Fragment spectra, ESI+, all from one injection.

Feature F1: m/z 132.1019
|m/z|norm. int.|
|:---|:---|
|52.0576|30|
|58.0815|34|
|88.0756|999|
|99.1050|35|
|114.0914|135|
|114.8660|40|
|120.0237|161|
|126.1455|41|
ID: Likely formula C6H13NO2 ([M+H]+, ion C6H14NO2+). Observed at 3.7 min.
Candidates for C6H13NO2 [M+H]+, with the chance of each: 0.41 4-(2-Hydroxyethyl)morpholine, OCCN1CCOCC1; 0.59 other
Annotated peaks: 88.0756: C4H10NO+ (loss of C2H4O); 114.0914: C6H12NO+ (loss of H2O)

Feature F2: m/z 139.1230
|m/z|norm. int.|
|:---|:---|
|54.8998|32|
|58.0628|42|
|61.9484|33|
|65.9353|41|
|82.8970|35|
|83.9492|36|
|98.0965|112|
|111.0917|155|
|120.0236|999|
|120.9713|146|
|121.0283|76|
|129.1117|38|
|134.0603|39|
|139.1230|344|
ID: Ion formula probably C8H15N2+. A better scan would help confirm this. Much of the strong signal is not assigned to this ion. Observed at 3.4 min.

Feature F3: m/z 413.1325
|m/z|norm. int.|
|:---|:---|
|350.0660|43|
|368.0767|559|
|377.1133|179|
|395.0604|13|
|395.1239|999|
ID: Formula candidates: C21H21N2O7+, score 0.38. Precursor loses H2O to 395.1239, 2 H2O to 377.1133, C2H7N to 368.0767. Observed at 5.5 min.

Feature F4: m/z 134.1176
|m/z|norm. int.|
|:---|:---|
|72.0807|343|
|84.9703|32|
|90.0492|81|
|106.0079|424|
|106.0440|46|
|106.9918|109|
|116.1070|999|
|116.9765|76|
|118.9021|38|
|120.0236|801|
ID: Likely formula C6H15NO2 ([M+H]+, ion C6H16NO2+). Observed at 3.4 min.
Candidates for C6H15NO2 [M+H]+, with the chance of each: 0.09 Ethyl diethanolamine, CCN(CCO)CCO; 0.06 2-(propylamino)propane-1,1-diol, CCCNC(C)C(O)O; 0.05 3-(3-hydroxypropylamino)propan-1-ol, OCCCNCCCO; 0.04 1-(3-hydroxypropylamino)propan-2-ol, CC(O)CNCCCO (in silico); 0.04 Diisopropanolamine, CC(O)CNCC(C)O; 0.72 other
Annotated peaks: 72.0807: C4H10N+ (loss of C2H6O2); 116.1070: C6H14NO+ (loss of H2O)

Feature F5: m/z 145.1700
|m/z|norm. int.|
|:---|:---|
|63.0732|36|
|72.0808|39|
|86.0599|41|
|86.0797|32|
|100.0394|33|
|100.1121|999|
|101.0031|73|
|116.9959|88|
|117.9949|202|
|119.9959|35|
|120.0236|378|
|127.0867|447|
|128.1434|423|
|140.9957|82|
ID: Ion formula probably C8H21N2+. The call may need more than this one scan. Observed at 3.5 min.
Annotated peaks: 100.1121: C6H14N+ (loss of C2H7N); 128.1434: C8H18N+ (loss of NH3)

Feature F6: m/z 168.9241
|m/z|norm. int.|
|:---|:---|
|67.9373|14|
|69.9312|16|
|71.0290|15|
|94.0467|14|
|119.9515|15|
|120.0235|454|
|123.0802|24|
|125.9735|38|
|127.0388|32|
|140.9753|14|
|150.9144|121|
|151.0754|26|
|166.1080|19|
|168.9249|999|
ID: Reads as iron adduct ion (FeCH5O4S+). A better scan would help confirm this. Observed at 1.8 min.

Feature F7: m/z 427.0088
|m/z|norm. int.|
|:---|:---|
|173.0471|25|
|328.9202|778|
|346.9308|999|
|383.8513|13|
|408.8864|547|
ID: Reads as inorganic or metal-containing ion. Observed at 5.5 min.

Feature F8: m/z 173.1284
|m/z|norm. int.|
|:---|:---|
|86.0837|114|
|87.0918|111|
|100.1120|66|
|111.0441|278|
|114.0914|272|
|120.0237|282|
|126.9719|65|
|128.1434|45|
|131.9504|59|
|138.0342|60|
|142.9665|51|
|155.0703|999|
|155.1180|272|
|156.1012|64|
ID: Likely formula C8H16N2O2 ([M+H]+, ion C8H17N2O2+). Much of the strong signal is not assigned to this ion. Observed at 2.4 min.

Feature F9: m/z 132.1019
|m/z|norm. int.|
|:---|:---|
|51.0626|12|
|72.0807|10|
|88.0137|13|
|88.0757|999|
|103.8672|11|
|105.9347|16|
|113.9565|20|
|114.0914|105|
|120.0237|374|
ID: Likely formula C6H13NO2 ([M+H]+, ion C6H14NO2+). Observed at 2.0 min.
Candidates for C6H13NO2 [M+H]+, with the chance of each: 0.42 4-(2-Hydroxyethyl)morpholine, OCCN1CCOCC1; 0.58 other
Annotated peaks: 88.0757: C4H10NO+ (loss of C2H4O); 114.0914: C6H12NO+ (loss of H2O)

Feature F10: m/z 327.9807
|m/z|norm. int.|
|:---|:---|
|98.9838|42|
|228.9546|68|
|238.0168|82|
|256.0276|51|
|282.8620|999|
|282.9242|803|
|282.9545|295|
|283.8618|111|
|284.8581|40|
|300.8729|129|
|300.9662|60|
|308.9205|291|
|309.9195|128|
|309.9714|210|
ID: Reads as inorganic or metal-containing ion. Observed at 5.5 min.

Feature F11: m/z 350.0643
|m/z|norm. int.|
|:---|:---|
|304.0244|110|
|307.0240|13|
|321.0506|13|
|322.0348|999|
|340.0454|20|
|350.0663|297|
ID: Formula candidates: C19H12NO6+, score 0.14. Precursor loses C2H4 to 322.0348, C2H6O to 304.0244. Observed at 6.1 min.

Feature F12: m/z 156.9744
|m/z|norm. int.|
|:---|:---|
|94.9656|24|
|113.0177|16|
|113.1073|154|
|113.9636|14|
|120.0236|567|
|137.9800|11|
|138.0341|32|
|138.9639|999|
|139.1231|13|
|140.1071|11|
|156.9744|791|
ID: Precursor loses H2O to 138.9639. Observed at 3.2 min.

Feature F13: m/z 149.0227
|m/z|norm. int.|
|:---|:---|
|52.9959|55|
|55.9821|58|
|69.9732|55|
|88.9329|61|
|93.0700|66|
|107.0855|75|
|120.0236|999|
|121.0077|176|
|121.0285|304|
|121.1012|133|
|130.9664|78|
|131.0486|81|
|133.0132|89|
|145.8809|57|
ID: Not annotated. Observed at 2.3 min.

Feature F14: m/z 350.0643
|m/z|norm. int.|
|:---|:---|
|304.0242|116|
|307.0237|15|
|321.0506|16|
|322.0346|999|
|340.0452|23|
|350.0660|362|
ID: Formula candidates: C11H16N3O8S+, score 0.13; C19H12NO6+, score 0.11. Precursor loses C2H4 to 322.0346, C2H6O to 304.0242. Observed at 5.5 min.

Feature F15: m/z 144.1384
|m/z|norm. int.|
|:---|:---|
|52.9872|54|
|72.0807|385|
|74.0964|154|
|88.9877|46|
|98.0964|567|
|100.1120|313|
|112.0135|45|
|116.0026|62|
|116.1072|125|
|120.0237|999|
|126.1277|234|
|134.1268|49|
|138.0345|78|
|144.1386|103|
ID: Likely formula C8H17NO ([M+H]+, ion C8H18NO+). A better scan would help confirm this. Observed at 2.2 min.
Annotated peaks: 72.0807: C4H10N+ (loss of C4H8O); 74.0964: C4H12N+ (loss of C4H6O); 98.0964: C6H12N+ (loss of C2H6O); 100.1120: C6H14N+ (loss of C2H4O); 116.1072: C6H14NO+ (loss of C2H4); 126.1277: C8H16N+ (loss of H2O); 144.1386: C8H18NO+ precursor

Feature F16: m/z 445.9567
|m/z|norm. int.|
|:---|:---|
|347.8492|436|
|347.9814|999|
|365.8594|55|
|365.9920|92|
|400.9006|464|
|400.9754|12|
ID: Reads as inorganic or metal-containing ion. Observed at 5.1 min.

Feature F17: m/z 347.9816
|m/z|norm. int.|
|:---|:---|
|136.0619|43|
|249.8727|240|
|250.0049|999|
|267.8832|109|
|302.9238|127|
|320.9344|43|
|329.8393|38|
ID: Precursor loses C2H7N to 302.9238, H3PO4 to 250.0049. Observed at 5.0 min.

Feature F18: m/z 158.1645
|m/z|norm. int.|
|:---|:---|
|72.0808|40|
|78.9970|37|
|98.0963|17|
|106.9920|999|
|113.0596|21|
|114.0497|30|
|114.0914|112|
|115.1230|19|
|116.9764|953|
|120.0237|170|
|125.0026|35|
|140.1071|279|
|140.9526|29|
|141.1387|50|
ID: Ion formula probably C8H20N3+. The call may need more than this one scan. Much of the strong signal is not assigned to this ion. Observed at 2.2 min.

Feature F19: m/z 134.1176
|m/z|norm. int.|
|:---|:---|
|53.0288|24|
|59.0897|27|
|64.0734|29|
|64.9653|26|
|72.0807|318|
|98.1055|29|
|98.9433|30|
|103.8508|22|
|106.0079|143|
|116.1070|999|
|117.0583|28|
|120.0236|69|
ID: Ion formula probably C6H16NO2+. The call may need more than this one scan. Observed at 3.9 min.
Annotated peaks: 72.0807: C4H10N+ (loss of C2H6O2); 116.1070: C6H14NO+ (loss of H2O)

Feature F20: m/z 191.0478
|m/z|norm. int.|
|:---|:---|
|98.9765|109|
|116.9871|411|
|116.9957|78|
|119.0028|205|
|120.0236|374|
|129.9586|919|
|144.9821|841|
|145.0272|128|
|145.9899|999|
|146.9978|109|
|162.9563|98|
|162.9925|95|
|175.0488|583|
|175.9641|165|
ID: Reads as metal adduct ion. Observed at 3.0 min.

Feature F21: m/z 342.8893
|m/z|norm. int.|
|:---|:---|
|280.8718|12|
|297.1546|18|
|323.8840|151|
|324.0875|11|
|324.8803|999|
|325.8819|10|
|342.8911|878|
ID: Reads as inorganic or metal-containing ion. Observed at 5.7 min.

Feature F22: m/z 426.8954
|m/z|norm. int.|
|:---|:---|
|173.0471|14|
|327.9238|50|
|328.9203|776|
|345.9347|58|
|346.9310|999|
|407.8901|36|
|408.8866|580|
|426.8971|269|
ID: Reads as inorganic or metal-containing ion. Observed at 5.1 min.

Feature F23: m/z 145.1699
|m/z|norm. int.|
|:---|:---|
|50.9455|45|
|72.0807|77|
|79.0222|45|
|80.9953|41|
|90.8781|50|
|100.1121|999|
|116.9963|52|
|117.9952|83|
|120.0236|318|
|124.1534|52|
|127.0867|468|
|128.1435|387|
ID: Ion formula probably C8H21N2+. The call may need more than this one scan. Observed at 2.4 min.
Annotated peaks: 72.0807: C4H10N+ (loss of C4H11N); 100.1121: C6H14N+ (loss of C2H7N); 128.1435: C8H18N+ (loss of NH3)

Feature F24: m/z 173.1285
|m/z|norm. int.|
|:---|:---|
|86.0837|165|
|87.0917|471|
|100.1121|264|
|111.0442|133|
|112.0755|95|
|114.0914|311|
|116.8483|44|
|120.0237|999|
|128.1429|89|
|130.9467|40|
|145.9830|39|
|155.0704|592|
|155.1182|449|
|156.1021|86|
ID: Precursor loses H2O to 155.1182. By mass alone: 100.1121 C6H14N+, 87.0917 C4H11N2+. Observed at 3.5 min.

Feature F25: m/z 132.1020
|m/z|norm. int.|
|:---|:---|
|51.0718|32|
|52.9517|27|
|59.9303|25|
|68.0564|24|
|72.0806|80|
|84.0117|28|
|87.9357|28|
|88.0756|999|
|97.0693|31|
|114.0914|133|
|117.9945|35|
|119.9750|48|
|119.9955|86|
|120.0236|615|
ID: Ion formula probably C6H14NO2+. The call may need more than this one scan. Observed at 3.1 min.
Candidates for C6H13NO2 [M+H]+, with the chance of each: 0.30 4-(2-Hydroxyethyl)morpholine, OCCN1CCOCC1; 0.70 other
Annotated peaks: 72.0806: C4H10N+ (loss of C2H4O2); 88.0756: C4H10NO+ (loss of C2H4O); 114.0914: C6H12NO+ (loss of H2O)

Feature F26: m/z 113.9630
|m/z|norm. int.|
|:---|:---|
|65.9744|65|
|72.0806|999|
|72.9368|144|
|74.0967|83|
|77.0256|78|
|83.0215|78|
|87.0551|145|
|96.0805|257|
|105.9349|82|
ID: Not annotated. Observed at 1.8 min.

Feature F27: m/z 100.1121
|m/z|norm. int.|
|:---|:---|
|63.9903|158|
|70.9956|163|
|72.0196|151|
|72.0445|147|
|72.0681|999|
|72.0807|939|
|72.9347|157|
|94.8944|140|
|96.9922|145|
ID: Likely formula C6H13N ([M+H]+, ion C6H14N+). Much of the strong signal is not assigned to this ion. Observed at 2.1 min.

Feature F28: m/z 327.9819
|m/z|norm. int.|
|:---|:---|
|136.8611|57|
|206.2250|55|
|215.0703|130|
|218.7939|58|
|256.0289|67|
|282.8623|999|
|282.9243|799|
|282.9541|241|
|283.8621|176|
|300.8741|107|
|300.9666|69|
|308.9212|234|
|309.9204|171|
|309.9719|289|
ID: Reads as inorganic or metal-containing ion. Observed at 5.0 min.

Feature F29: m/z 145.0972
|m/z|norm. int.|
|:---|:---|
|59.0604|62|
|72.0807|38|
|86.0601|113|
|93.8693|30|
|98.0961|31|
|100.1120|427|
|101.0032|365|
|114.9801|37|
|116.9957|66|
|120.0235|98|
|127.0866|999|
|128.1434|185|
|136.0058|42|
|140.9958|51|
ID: Ion formula probably C6H13N2O2+. The call may need more than this one scan. Observed at 2.9 min.
Annotated peaks: 59.0604: C2H7N2+ (loss of C4H6O2); 86.0601: C4H8NO+ (loss of C2H5NO); 127.0866: C6H11N2O+ (loss of H2O)

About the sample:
Source given for the study: environmental samples
Instrument: LTQ Orbitrap Velos Pro
Preparation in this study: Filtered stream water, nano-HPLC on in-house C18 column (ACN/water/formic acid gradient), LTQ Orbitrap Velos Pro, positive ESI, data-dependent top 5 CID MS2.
Setting: Alex Branch stream
Health: hydraulic fracturing impacted
Microcosm type: abiotic
Material: stream water
Treatment: DBNPA biocide
Time: day 21
Study: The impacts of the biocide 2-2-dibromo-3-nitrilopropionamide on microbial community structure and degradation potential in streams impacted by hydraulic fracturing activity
